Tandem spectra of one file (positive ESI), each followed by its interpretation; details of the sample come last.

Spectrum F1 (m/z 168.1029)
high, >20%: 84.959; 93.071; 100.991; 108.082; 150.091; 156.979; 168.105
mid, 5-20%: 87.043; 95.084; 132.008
Mass differences fit C2H4O2 to 108.082, C2H5NO2 to 93.071. Formula: undetermined. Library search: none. Observed at 190 s.

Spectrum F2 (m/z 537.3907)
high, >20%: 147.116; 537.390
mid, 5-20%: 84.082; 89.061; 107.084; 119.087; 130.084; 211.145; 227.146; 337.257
Low-mass fragments fit 119.087 C9H11+, 89.061 C4H9O2+, 84.082 C5H10N+. Possible markers: 89.061 (polyethylene glycol unit), 84.082 (lysine or pipecolate immonium). Formula: undetermined. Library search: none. Observed at 191 s.

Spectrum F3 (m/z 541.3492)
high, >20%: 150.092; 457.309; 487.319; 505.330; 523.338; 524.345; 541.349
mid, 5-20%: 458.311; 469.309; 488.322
Mass differences fit H2O to 523.338, 2 H2O to 505.330. Formula: undetermined. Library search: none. Observed at 206 s.

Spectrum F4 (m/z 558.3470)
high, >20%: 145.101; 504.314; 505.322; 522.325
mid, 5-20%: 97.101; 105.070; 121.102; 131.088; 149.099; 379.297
Likely formula C29H51NO7S ([M+H]+, ion C29H52NO7S+). Class: Steroids and steroid derivatives. Observed at 229 s.
Ranked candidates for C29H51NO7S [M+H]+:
  CC(CCCC(C)C1CCC2C3C(O)CC4CC(O)CCC4(C)C3CC(O)C12C)C(=O)NCCS(=O)(=O)O, p=31%
  CC(CCCC(C)C1CCC2C3C(O)CC4CC(O)CC(O)C4(C)C3CCC12C)C(=O)NCCS(=O)(=O)O, p=7%
  CC(CCCC(C)C1CCC2C3C(O)CC4CC(O)CC(O)C4(C)C3CCC12C)C(=O)OS(=O)(=O)CCN, p=4%
  CC(CCC(=O)N(CCS(=O)(=O)O)C(C)C)C1CCC2C3C(O)CC4CC(O)CCC4(C)C3CC(O)C12C, p=4%
  something else, p=54%
Assigned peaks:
  97.101: C7H13+
  105.070: C8H9+
  121.102: C9H13+
  505.322: C26H49O7S+ (C3H3N lost)
  522.325: C29H48NO5S+ (2 H2O lost)

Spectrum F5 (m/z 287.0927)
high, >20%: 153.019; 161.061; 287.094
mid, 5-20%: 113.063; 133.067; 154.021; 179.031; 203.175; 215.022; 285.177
Likely isosakuranetin, COc1ccc(C2CC(=O)c3c(O)cc(O)cc3O2)cc1 or a close isomer (C16H14O5, [M+H]+). Observed at 241 s.
Ranked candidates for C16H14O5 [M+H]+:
  isosakuranetin, COc1ccc(C2CC(=O)c3c(O)cc(O)cc3O2)cc1, p=35%
  Methyl-naringenin, CC1(c2ccc(O)cc2)CC(=O)c2c(O)cc(O)cc2O1, p=7%
  COc1cccc(C2CC(=O)c3c(O)cc(O)cc3O2)c1, p=7%
  something else, p=51%
Assigned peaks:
  153.019: C7H5O4+
  161.061: C10H9O2+
  287.094: C16H15O5+ (precursor)

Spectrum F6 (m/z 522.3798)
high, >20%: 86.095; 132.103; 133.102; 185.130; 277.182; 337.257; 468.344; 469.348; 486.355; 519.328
Ion formula C30H52NO6+; adduct and structure open. Observed at 251 s.

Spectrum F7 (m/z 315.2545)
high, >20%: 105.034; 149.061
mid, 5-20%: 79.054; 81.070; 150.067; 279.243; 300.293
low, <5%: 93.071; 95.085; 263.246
Likely formula C18H34O4 ([M+H]+, ion C18H35O4+). Observed at 269 s.

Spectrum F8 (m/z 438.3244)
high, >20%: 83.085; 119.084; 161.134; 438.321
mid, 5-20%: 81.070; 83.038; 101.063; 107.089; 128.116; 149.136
Ion formula probably C25H44NO5+. Observed at 270 s.

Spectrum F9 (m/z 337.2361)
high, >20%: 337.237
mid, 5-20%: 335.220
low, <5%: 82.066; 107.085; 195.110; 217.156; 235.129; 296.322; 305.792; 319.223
Ion formula probably C18H34NaO4+. A better scan would help confirm this. Observed at 273 s.

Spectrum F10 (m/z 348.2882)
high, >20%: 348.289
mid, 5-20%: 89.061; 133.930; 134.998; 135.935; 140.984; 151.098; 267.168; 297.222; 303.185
Ion formula C20H39NNaO2+; adduct and structure open. Another ion of the same compound would help confirm this. Observed at 386 s.

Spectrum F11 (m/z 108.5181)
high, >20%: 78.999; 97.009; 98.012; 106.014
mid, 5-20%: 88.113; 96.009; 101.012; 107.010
Formula: undetermined. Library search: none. Observed at 452 s.

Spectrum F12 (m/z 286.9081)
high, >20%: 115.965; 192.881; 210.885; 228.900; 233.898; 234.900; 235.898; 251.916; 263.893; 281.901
Reads as inorganic or metal-containing ion. Observed at 472 s.

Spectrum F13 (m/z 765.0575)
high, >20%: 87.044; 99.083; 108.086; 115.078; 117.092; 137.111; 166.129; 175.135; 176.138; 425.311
Low-mass fragments fit 117.092 C6H13O2+, 87.044 C4H7O2+. Formula: undetermined. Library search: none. Observed at 507 s.

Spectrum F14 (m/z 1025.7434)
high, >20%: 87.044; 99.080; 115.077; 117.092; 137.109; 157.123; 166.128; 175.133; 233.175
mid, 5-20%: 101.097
Low-mass fragments fit 157.123 C9H17O2+, 137.109 C8H13N2+, 117.092 C6H13O2+, 101.097 C6H13O+, 87.044 C4H7O2+. Formula: undetermined. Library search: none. Observed at 553 s.

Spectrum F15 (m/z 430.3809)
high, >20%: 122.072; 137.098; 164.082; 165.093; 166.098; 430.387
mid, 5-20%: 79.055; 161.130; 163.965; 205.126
Low-mass fragments fit 79.055 C6H7+. Formula: undetermined. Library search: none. Observed at 556 s.

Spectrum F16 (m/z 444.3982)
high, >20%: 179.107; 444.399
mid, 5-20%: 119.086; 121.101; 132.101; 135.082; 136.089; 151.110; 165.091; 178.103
Low-mass fragments fit 119.086 C9H11+. Formula: undetermined. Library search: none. Observed at 573 s.

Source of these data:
Organism: Homo sapiens
Instrument: maXis
Sample: material: stool; treatment: antibiotic use within <6 months; clinical group: vaginal birth; extract: 90% EtOH
Study: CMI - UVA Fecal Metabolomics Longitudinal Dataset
Keywords: CMI, GNPS, Fecal, Metabolomics
